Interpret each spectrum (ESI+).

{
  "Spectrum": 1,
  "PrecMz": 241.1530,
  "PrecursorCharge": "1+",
  "peak_list": [[89.0598, 100], [90.0631, 29], [91.0637, 35], [133.0860, 23], [134.0894, 13], [135.0903, 27], [139.0728, 6], [153.1013, 5], [194.9435, 4], [197.1279, 4, "C10H17N2O2+ loss of C2H4O"], [217.9594, 5], [241.1542, 14, "C12H21N2O3+ precursor"]]
}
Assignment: Ion C12H21N2O3+, likely [M+H]+ of C12H20N2O3; structure open. (p = 0.78). RT 141 s.

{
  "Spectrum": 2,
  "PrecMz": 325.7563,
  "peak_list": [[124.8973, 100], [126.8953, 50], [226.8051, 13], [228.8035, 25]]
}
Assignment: Reads as inorganic or metal-containing ion. (p = 0.80). RT 42 s.

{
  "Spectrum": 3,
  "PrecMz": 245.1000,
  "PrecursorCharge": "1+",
  "peak_list": [[86.0969, 1], [90.0249, 1], [151.0727, 13, "C7H12NaO2+ loss of C2H6O4"], [163.0728, 5], [165.0884, 24, "C8H14NaO2+ loss of CH4O4"], [172.9765, 1], [181.0831, 5, "C8H14NaO3+ loss of CH2O2 + H2O"], [183.0993, 2, "C8H16NaO3+ loss of CH2O3"], [192.8985, 1], [195.0990, 15], [213.1086, 1], [227.1256, 5], [245.0997, 100, "C9H18NaO6+ precursor"]]
}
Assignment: Ion C9H18NaO6+, likely [M+Na]+ of C9H18O6; structure open. This ion alone may not settle the call. (p = 0.83). RT 158 s.

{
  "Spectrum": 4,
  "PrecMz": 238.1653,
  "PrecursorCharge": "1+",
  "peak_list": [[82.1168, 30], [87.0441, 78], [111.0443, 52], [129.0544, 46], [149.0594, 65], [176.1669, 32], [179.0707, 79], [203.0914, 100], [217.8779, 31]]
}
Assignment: Ion formula probably C10H24NO5+. This ion alone may not settle the call. RT 155 s.

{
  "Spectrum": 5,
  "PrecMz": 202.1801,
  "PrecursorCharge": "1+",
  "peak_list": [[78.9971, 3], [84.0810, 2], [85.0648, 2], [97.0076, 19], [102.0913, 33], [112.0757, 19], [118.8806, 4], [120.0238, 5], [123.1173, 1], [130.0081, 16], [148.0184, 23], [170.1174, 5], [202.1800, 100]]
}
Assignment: Ion formula C11H24NO2+; adduct and structure open. RT 41 s.

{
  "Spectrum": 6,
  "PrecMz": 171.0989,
  "peak_list": [[89.0709, 5, "C3H9N2O+ loss of C2H2N4"], [127.0727, 10], [139.0727, 100], [171.0989, 23, "C5H11N6O+ precursor"]]
}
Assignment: [M+H]+ of C5H10N6O, probably 2-N-(methoxymethyl)-1,3,5-triazine-2,4,6-triamine, COCNc1nc(N)nc(N)n1. Likely class: Triazines. (p = 0.71). RT 41 s.
Structure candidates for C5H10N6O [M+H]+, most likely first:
- 2-N-(methoxymethyl)-1,3,5-triazine-2,4,6-triamine, COCNc1nc(N)nc(N)n1: 71%
- not listed: 29%

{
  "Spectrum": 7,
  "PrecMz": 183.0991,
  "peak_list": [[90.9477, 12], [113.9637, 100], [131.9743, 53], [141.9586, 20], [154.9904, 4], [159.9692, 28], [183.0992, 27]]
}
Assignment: Reads as inorganic or metal-containing ion. (p = 0.80). RT 146 s.

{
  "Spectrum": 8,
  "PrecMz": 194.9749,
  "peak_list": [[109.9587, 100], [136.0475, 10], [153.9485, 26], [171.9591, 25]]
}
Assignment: Reads as inorganic or metal-containing ion. (p = 0.80). RT 35 s.

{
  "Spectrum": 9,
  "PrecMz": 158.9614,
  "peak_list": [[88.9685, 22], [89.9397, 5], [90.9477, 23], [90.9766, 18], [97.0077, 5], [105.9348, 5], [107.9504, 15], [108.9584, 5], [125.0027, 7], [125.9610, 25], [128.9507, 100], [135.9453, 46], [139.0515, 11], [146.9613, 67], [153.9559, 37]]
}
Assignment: Reads as inorganic or metal-containing ion. (p = 0.80). RT 149 s.

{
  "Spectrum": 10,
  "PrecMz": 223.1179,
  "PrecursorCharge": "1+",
  "peak_list": [[89.0598, 100, "C4H9O2+ loss of C5H10O4"], [107.0704, 6, "C4H11O3+ loss of C5H8O3"], [133.0859, 43, "C6H13O3+ loss of C3H6O3"], [151.0965, 6, "C6H15O4+ loss of C3H4O2"], [176.9805, 10], [177.1122, 5, "C8H17O4+ loss of CH2O2"], [195.1226, 25, "C8H19O5+ loss of CO"], [199.9961, 14], [223.1152, 7, "C9H19O6+ precursor"]]
}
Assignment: [M+H]+ of C9H18O6; best candidate, uncertain: 2-[2-[2-(2-hydroxyethoxy)ethoxy]ethoxy]ethyl formate, O=COCCOCCOCCOCCO. (p = 0.52). RT 163 s.
Structure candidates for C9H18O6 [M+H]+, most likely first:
- 2-[2-[2-(2-hydroxyethoxy)ethoxy]ethoxy]ethyl formate, O=COCCOCCOCCOCCO: 52%
- not listed: 48%

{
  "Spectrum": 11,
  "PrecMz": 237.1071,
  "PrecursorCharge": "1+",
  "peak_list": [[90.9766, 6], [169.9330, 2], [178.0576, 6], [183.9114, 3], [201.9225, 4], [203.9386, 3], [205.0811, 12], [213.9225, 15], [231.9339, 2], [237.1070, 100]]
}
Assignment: Ion formula C7H14N6NaO2+; adduct and structure open. This ion alone may not settle the call. RT 95 s.

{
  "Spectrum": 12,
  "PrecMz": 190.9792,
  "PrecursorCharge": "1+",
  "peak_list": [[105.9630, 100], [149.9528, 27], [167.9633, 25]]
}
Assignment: Reads as inorganic or metal-containing ion. (p = 0.80). RT 35 s.

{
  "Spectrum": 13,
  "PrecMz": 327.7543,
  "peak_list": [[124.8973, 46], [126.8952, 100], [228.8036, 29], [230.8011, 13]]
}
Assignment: Reads as inorganic or metal-containing ion. (p = 0.80). RT 43 s.

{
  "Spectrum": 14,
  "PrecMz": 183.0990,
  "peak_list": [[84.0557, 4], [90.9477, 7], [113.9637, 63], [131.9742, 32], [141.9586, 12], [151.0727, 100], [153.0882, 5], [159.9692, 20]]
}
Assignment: Ion formula probably C6H11N6O+. This spectrum alone may not be enough to confirm it. Much of the strong signal is not assigned to this ion. RT 79 s.

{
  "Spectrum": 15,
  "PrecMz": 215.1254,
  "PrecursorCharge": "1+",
  "peak_list": [[139.0726, 11], [151.0727, 100], [183.0989, 16, "C6H11N6O+ loss of CH4O"], [215.1250, 4, "C7H15N6O2+ precursor"]]
}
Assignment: Ion formula probably C7H15N6O2+. This spectrum alone may not be enough to confirm it. (p = 0.67). RT 83 s.

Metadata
MS platform: Q Exactive
Method: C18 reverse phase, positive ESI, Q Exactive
Run type: blank
Dataset: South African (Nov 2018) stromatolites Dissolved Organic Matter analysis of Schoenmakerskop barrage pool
